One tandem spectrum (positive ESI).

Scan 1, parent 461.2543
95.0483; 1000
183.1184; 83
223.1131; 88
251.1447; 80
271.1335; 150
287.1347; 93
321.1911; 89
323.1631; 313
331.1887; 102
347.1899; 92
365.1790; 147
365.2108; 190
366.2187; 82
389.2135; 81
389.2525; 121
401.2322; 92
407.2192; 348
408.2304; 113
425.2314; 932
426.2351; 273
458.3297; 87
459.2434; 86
Ion formula C26H37O7+; adduct and structure open. This scan alone may not settle the call. tR 4.3 min.
Annotated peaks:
- 425.2314 C26H33O5+ (2 H2O lost)
- 408.2304 C26H32O4+•
- 401.2322 C24H33O5+ (C2H4O2 lost)
- 365.2108 C24H29O3+ (C2H8O4 lost)
- 321.1911 C15H29O7+
- 271.1335 C17H19O3+
- 95.0483 C6H7O+

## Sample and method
Organism or sample type: Homo sapiens
Mass spectrometer: maXis
Study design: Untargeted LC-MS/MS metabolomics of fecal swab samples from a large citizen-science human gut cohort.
Material: feces
Extract: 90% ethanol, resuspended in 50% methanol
Clinical group: unhealthy (not otherwise specified)
Data set: AmericanGut3K dataset
Accession: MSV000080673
